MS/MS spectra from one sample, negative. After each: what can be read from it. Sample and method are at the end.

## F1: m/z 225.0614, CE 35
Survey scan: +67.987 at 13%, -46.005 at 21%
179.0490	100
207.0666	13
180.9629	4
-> Best ion formula, uncertain: C7H13O8-. A better scan would help confirm this. Much of the strong signal is not assigned to this ion. RT = 25.5 min

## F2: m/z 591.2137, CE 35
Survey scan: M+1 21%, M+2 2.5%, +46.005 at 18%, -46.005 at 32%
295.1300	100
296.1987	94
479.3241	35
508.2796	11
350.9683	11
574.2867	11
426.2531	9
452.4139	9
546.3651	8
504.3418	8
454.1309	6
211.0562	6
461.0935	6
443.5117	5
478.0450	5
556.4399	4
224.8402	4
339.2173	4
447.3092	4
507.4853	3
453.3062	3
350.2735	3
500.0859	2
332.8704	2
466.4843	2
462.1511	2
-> Best ion formula, uncertain: C22H39O18-. A better scan would help confirm this. Much of the strong signal is not assigned to this ion. RT = 25.6 min

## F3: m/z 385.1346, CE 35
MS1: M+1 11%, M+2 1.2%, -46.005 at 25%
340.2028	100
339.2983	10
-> The ion is C14H25O12-. Another ion of the same compound would help confirm this. Much of the strong signal is not assigned to this ion. RT = 24.8 min

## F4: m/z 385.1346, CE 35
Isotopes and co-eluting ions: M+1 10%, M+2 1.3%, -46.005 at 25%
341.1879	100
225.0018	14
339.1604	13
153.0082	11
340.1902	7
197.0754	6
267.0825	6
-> The ion is C14H25O12-. Another ion of the same compound would help confirm this. Much of the strong signal is not assigned to this ion. RT = 24.8 min

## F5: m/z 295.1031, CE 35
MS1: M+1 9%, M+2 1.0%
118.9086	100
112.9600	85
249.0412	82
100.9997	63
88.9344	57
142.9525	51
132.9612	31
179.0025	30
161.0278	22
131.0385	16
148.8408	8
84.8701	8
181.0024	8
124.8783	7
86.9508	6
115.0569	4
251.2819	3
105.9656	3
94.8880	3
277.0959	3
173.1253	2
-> The ion is C11H19O9-. A better scan would help confirm this. Much of the strong signal is not assigned to this ion. RT = 25.1 min

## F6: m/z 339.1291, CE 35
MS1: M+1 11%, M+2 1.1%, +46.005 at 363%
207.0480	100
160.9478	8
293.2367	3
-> The ion is C13H23O10-. A better scan would help confirm this. Much of the strong signal is not assigned to this ion. RT = 25.2 min

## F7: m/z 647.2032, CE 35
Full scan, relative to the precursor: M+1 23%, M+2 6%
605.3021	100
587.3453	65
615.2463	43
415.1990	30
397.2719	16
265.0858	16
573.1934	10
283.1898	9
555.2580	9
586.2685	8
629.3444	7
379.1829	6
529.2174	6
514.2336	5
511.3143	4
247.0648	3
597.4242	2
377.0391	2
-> Best ion formula, uncertain: C24H39O20-. A better scan would help confirm this. Much of the strong signal is not assigned to this ion. RT = 24.7 min

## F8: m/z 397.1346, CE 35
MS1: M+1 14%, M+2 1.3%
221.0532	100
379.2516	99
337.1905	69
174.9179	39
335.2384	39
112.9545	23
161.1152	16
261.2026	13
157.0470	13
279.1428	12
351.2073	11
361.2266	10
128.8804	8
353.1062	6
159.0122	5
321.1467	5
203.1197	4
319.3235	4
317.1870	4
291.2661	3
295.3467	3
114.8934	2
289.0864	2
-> The ion is C15H25O12-. A better scan would help confirm this. Much of the strong signal is not assigned to this ion. RT = 25.2 min

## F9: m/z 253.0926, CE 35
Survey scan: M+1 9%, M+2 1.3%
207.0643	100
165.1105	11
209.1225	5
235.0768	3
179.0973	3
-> Best ion formula, uncertain: C9H17O8-. Much of the strong signal is not assigned to this ion. RT = 25.6 min

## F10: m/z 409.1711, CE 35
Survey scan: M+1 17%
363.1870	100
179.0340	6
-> Best ion formula, uncertain: C17H29O11-. A better scan would help confirm this. Much of the strong signal is not assigned to this ion. RT = 25.3 min

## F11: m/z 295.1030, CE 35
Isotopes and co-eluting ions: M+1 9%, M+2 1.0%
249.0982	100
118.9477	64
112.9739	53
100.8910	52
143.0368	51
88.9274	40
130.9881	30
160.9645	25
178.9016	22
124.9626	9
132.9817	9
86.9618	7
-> Best ion formula, uncertain: C11H19O9-. Much of the strong signal is not assigned to this ion. RT = 25.6 min

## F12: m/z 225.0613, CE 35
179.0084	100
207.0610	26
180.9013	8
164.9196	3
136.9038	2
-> The ion is C7H13O8-. A better scan would help confirm this. Much of the strong signal is not assigned to this ion. The spectrum may be mixed. RT = 24.5 min

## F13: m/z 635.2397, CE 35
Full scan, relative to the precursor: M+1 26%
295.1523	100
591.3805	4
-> Formula candidates: C37H35N2O8-, score 0.20. RT = 25.0 min

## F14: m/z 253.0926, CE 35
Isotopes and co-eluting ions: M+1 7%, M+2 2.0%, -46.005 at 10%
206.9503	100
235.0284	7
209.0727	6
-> Best ion formula, uncertain: C9H17O8-. Much of the strong signal is not assigned to this ion. RT = 25.1 min

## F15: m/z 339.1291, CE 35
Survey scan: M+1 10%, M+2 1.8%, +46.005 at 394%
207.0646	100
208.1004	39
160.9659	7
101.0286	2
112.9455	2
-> The ion is C13H23O10-. A better scan would help confirm this. RT = 24.8 min

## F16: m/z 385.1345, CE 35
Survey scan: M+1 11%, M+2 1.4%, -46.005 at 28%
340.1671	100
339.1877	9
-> The ion is C14H25O12-. Another ion of the same compound would help confirm this. Much of the strong signal is not assigned to this ion. RT = 24.8 min

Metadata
Listed for the study as a whole: Petroselinum crispum, blank sample
Mass spectrometer: LTQ-FT (Thermo Fisher Scientific)
This injection: cultivar: Paramount; organism: Petroselinum crispum; tissue: shoot
Dataset: LC-MS analysis of parsley
Repository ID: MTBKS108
